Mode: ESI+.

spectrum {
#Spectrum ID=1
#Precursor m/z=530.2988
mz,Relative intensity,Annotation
120.0804,7,C8H10N+
127.0845,14,
155.0810,46,C7H11N2O2+
156.0775,10,C6H10N3O2+
183.1434,10,
217.1305,9,
218.1490,7,C9H20N3O3+
229.1541,100,C11H21N2O3+
230.1609,11,C9H20N5O2+
256.1338,7,C16H18NO2+
273.0619,8,C12H9N4O4+
282.9043,10,
284.1398,18,C16H18N3O2+
285.1456,7,
286.1516,8,C11H20N5O4+
302.1490,8,C16H20N3O3+
303.1611,6,
315.1889,10,C15H27N2O5+
}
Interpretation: [M+H]+ of C27H39N5O6; a weak lead is CCC(C)C(NC(=O)C1CCCN1C(=O)C(Cc1ccccc1)NC(=O)C1CCCN1C(=O)CN)C(=O)O or something close to it. (p = 0.52). RT 3.5 min.
Possible structures for C27H39N5O6 [M+H]+ (probability): CCC(C)C(NC(=O)C1CCCN1C(=O)C(Cc1ccccc1)NC(=O)C1CCCN1C(=O)CN)C(=O)O (0.22); CC(C)CC(NC(=O)C1CCCN1C(=O)C(Cc1ccccc1)NC(=O)C1CCCN1C(=O)CN)C(=O)O (0.17); CCC(C)C(NC(=O)C1CCCN1C(=O)C(Cc1ccccc1)NC(=O)CNC(=O)C1CCCN1)C(=O)O (in silico) (0.03); other (0.58)

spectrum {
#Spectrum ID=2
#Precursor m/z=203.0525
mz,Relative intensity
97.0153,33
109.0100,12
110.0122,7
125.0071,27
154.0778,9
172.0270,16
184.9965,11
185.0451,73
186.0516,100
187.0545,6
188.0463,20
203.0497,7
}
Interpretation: Composition C12H11OS+; not identified further. This scan alone may not settle the call. RT 4.1 min.

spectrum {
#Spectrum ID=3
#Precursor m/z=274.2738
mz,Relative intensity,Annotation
102.0907,14,C5H12NO+
146.0229,7,
204.9781,4,
207.1317,2,
210.0136,3,
230.2442,5,
232.9256,4,
241.2412,4,
256.2632,9,C16H34NO+
257.2719,5,
274.2746,100,C16H36NO2+ (precursor)
}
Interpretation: Composition C16H36NO2+; not identified further. (p = 0.99). RT 4.9 min.
Possible structures (probability): Palmitic acid, CCCCCCCCCCCCCCCC(=O)O as [M+NH4]+ (0.26); Lauryldiethanolamine, CCCCCCCCCCCCN(CCO)CCO as [M+H]+ (0.03); other (0.71)

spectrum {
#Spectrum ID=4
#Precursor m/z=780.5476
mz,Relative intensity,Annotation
113.9632,13,
146.0209,17,
184.0741,100,
323.0614,12,
337.2014,9,C19H29O5+
533.0377,8,
551.1193,9,
575.5257,8,
599.9460,8,
602.0281,17,
695.9393,12,
696.8753,10,
711.9700,13,
714.9345,15,
716.9451,9,
739.4221,11,
742.0591,9,
780.5397,17,
}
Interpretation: Tentative composition C42H80NNaO8P+. Another ion of the same compound would help confirm this. (p = 0.71). RT 5.8 min.

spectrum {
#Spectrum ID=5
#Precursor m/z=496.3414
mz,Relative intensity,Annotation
104.1107,13,
154.8856,7,
172.8827,7,
177.0629,8,
184.0754,100,C12H10NO+
215.0283,6,
240.0966,7,
249.0186,4,
258.1584,11,
336.7623,7,
374.9885,6,
383.1472,4,
441.1160,9,
478.3240,5,
479.3105,16,C24H48O7P+
}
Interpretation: Tentative composition C24H51NO7P+. (p = 0.69). RT 6.0 min.

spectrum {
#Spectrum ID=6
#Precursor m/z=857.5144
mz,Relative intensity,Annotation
121.1002,13,C9H13+
147.1174,19,C11H15+
149.0303,19,
184.0724,23,
283.0141,100,
284.0300,27,
309.9485,15,
335.2540,12,C19H36NaO3+
337.2493,15,
340.2858,15,
575.5042,20,
576.4986,20,
577.2325,16,
597.4883,21,
599.5229,12,C36H71O6+
622.0173,12,
740.8306,19,
764.8878,12,
}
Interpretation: Ion C43H79NaO13P+, likely [M+Na]+ of C43H79O13P; structure open. (p = 0.74). RT 6.6 min.

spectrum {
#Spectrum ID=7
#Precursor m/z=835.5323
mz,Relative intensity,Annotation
120.0756,12,
137.1239,9,
160.0586,9,
165.1278,10,C11H17O+
184.0747,8,
246.2217,14,
313.2722,13,C19H37O3+
337.2745,9,C21H37O3+
348.9615,11,
366.0999,12,
385.1788,11,
409.2057,9,
575.5052,100,C37H67O4+
576.5044,30,
634.9664,9,
711.5746,8,C42H79O8+
758.9369,8,
776.6008,10,
}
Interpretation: Ion C43H80O13P+, likely [M+H]+ of C43H79O13P; structure open. (p = 0.78). RT 6.6 min.

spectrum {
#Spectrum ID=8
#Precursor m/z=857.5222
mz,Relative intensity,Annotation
115.0810,16,
146.9852,13,C4H4O4P+
193.0936,16,
245.2248,17,
283.0204,100,
413.2899,15,
502.3266,16,
575.5146,13,
577.2703,12,C25H47NaO11P+
595.0087,13,
598.4944,14,
599.5173,29,
600.5209,21,
602.5490,15,
660.6096,12,
761.4192,12,
803.5252,13,
857.5220,19,C43H79NaO13P+ (precursor)
}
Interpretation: A weak lead: PI 34:2, C43H79O13P, [M+Na]+. This scan alone may not settle the call. (p = 0.63). RT 7.0 min.

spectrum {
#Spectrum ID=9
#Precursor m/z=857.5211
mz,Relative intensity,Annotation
114.0984,13,
123.1161,12,C9H15+
147.1158,12,C11H15+
161.1319,12,C12H17+
175.1532,13,
262.1111,15,
276.0188,12,
283.0201,100,
284.0316,16,
285.0147,14,
336.1922,12,
575.4992,16,
576.2321,12,
594.2076,14,
597.4946,20,C34H71NaO4P+
599.4945,17,
600.5108,32,
857.5109,16,C43H79NaO13P+ (precursor)
}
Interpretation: A weak lead: PI 34:2, C43H79O13P, [M+Na]+. This scan alone may not settle the call. (p = 0.69). RT 7.1 min.

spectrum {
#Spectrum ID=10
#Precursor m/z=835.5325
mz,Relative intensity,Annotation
95.0875,15,
121.1003,8,C9H13+
134.1029,9,
137.1329,8,C10H17+
164.1064,8,
176.1468,9,
193.1565,9,
239.2377,14,C16H31O+
294.0172,8,
314.2764,9,
415.2170,7,
419.2195,10,
519.1054,8,
563.5043,13,C36H67O4+
575.5007,100,C37H67O4+
576.5093,39,
577.5135,21,
781.5784,10,
}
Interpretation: Ion C43H80O13P+, likely [M+H]+ of C43H79O13P; structure open. (p = 0.75). RT 7.1 min.

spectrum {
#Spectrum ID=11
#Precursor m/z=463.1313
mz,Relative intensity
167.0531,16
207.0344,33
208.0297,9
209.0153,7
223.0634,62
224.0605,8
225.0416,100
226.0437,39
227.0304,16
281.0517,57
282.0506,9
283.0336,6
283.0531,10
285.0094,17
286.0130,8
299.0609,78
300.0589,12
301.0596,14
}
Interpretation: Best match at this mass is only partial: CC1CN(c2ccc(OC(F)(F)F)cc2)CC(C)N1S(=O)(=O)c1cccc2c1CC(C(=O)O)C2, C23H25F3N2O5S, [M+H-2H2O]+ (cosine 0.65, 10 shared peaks). RT 7.2 min.

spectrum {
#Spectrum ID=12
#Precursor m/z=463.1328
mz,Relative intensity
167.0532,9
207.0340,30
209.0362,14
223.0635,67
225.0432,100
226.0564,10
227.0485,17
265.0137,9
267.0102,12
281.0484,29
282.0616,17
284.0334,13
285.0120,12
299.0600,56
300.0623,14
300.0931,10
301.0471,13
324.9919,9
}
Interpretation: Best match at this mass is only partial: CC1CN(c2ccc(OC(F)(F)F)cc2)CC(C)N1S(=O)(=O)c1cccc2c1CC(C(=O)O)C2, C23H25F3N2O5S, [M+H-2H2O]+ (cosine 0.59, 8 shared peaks). RT 7.2 min.

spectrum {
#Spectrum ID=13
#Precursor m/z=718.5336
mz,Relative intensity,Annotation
123.1184,18,
149.1375,19,
184.0751,59,C12H10NO+
265.2649,16,
317.1779,15,
335.1910,21,
410.2803,18,
411.3523,18,
445.9311,20,
457.0038,16,
574.5082,15,
575.4951,31,
575.5369,26,C38H71O3+
576.4948,21,
577.5211,100,C37H69O4+
578.5157,27,C36H68NO4+
579.5292,36,
599.4921,20,
}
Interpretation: Tentative composition C39H77NO8P+. Class: Glycerophospholipids. (p = 0.85). RT 7.4 min.

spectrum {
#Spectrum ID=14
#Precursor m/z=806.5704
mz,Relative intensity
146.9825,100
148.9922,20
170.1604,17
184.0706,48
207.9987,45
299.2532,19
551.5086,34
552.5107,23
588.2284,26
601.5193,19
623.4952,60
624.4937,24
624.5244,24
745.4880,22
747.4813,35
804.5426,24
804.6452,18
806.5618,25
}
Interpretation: Tentative composition C46H81NO8P+. This scan alone may not settle the call. RT 7.4 min.

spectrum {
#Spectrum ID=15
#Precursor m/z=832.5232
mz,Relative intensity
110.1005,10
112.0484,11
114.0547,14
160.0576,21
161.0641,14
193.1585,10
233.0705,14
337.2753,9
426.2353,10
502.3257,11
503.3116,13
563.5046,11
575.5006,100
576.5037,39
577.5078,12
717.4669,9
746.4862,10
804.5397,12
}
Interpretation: Fragments with one fitting formula: 114.0547 C5H8NO2+. RT 7.5 min.

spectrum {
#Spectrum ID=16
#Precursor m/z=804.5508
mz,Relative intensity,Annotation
110.1064,13,
146.9832,100,C4H4O4P+
148.9850,14,
151.1506,12,
184.0724,18,C5H15NO4P+
207.9971,12,
551.5053,17,C35H67O4+
589.5258,15,
599.4976,29,
600.4984,16,C38H66NO4+
621.4819,22,
622.4922,28,C37H69NO4P+
623.4937,45,
717.4486,14,C41H66O8P+
745.4793,43,C43H70O8P+
746.4779,15,C42H69NO8P+
747.4830,17,
804.5492,45,C46H79NO8P+ (precursor)
}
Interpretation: Ion C46H79NO8P+, likely [M+H]+ of C46H78NO8P; structure open. Class: Glycerophospholipids. (p = 0.74). RT 7.6 min.

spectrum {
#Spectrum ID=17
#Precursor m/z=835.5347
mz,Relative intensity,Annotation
109.0995,12,
114.0544,11,
133.1037,10,
146.9875,12,
221.2364,11,
235.9742,9,
236.0415,11,
248.0412,9,
274.9702,8,
393.1140,7,
575.5059,100,C37H67O4+
576.5060,44,
600.5175,9,
621.4946,17,C34H69O9+
719.4804,12,C43H68NaO7+
747.4755,8,C44H68NaO8+
782.5560,9,
804.5306,21,
}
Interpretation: Tentative composition C48H76NaO10+. This spectrum alone may not be enough to confirm it. (p = 0.51). RT 7.7 min.
Possible structures for C24H38O5 [2M+Na]+ (probability): 3-Dehydrocholic acid, CC(CCC(=O)O)C1CCC2C3C(O)CC4CC(=O)CCC4(C)C3CC(O)C12C (0.10); other (0.90)

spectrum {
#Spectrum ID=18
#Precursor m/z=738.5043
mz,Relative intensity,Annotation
95.0838,12,
120.9655,30,
123.1195,10,
145.9938,13,
149.1300,11,
164.0057,34,
184.0772,27,
263.2356,21,
306.2875,24,
337.2768,16,
575.5001,29,
576.4818,10,
597.4876,31,
599.5036,100,
600.4939,26,
601.5217,12,
695.4662,20,C37H69NaO8P+
738.5004,24,C39H74NNaO8P+ (precursor)
}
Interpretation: Tentative composition C39H74NNaO8P+. Class: Glycerophospholipids. (p = 0.57). RT 7.7 min.

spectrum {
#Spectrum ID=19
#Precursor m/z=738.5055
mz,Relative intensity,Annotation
97.1011,8,C7H13+
120.9661,8,
153.1247,8,C8H18NaO+
164.0123,58,
231.1329,9,
263.2501,12,
575.5075,11,C37H67O4+
576.5086,19,
597.4824,30,C37H66NaO4+
598.4845,16,
599.4987,100,C37H68NaO4+
600.5065,14,
695.4532,17,
695.5051,9,
696.4512,9,C36H68NNaO8P+
720.4676,8,
735.4760,9,
738.5095,26,C39H74NNaO8P+ (precursor)
}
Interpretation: A weak lead: PE 34:2, C39H74NO8P, [M+Na]+. Another ion of the same compound would help confirm this. (p = 0.65). RT 7.7 min.

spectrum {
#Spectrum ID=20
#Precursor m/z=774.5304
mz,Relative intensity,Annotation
102.0559,29,C4H8NO2+
124.1228,16,
146.9812,16,
161.1411,17,
171.1422,15,
184.0733,100,C5H15NO4P+
185.0883,15,
207.2355,14,
239.2335,25,
253.2470,14,
319.2715,18,
335.1477,15,
364.2758,29,
575.4959,73,
576.5133,46,
589.5215,55,C38H69O4+
590.5455,24,
772.5900,19,
}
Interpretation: Probably PS 35:2, C41H76NO10P, as [M+H]+. (p = 0.74). RT 7.9 min.

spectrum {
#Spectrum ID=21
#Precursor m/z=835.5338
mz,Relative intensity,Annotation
95.0868,22,C7H11+
127.1454,10,
160.0673,10,
161.1329,10,C12H17+
184.0723,13,
229.9299,9,
230.2504,9,
263.2432,11,
300.1219,11,
563.5050,11,C36H67O4+
565.5314,11,C40H69O+
575.5089,100,
576.5114,37,
577.5187,24,C37H69O4+
578.5156,9,
621.4897,11,
721.4774,10,
759.3768,10,
}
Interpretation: Tentative composition C43H80O13P+. Class: Glycerophospholipids. (p = 0.80). RT 7.9 min.

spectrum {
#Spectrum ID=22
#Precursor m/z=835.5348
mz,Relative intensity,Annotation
109.1050,9,
151.1445,8,
161.0667,8,
165.1673,8,
184.0700,12,
185.1327,8,C14H17+
239.2383,20,C16H31O+
245.9253,8,
256.9566,7,
261.0405,12,C13H9O6+
262.0551,9,
468.1485,10,
516.1583,8,
573.4866,9,C37H65O4+
575.4164,8,C31H59O9+
575.5049,100,C37H67O4+
576.5123,38,
597.4588,9,
}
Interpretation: Ion C43H80O13P+, likely [M+H]+ of C43H79O13P; structure open. Class: Glycerophospholipids. (p = 0.74). RT 8.0 min.

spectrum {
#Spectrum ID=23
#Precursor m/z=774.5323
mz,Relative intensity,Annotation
97.0539,9,
107.0864,9,C8H11+
119.0838,8,
123.1180,10,C9H15+
137.1335,9,C10H17+
155.0100,14,C3H8O5P+
184.0742,100,
184.1039,8,
191.1733,10,
203.1877,10,
299.2172,9,
350.2702,8,C21H36NO3+
461.1923,7,C21H34O9P+
573.4917,18,
575.5037,48,C37H67O4+
576.4969,20,C36H66NO4+
589.5165,43,C38H69O4+
719.4559,13,
}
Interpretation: A weak lead: PS 35:2, C41H76NO10P, [M+H]+. This scan alone may not settle the call. (p = 0.67). RT 8.0 min.

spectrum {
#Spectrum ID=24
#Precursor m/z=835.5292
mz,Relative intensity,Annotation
109.0998,21,C8H13+
114.0566,11,
146.9833,23,C4H4O4P+
186.0743,14,
229.9567,11,
239.2349,16,C16H31O+
263.2421,17,
314.2749,14,
337.2791,15,
398.2880,15,
550.4379,11,
575.5026,100,C37H67O4+
576.4990,42,
599.5224,13,C36H71O6+
600.5112,13,
631.4443,12,C34H63O10+
745.5359,12,C41H78O9P+
804.6013,11,
}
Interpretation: Probably PI 34:2, C43H79O13P, as [M+H]+. (p = 0.73). RT 8.0 min.

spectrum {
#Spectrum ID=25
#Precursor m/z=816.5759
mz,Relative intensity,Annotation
117.0751,21,
123.1144,18,
233.1881,16,C16H25O+
233.2259,17,C17H29+
398.3743,17,
417.0890,20,
474.1589,15,
502.3297,19,C26H49NO6P+
520.2508,16,
563.4902,16,
563.5256,16,
564.5035,29,
575.5062,75,C37H67O4+
576.5109,31,
603.5340,100,C39H71O4+
603.6436,17,C42H83O+
604.5874,25,
623.8724,17,
}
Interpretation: Probably PS 38:2, C44H82NO10P, as [M+H]+. (p = 0.72). RT 8.0 min.

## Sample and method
Instrument: maXis
Run type: blank
Method: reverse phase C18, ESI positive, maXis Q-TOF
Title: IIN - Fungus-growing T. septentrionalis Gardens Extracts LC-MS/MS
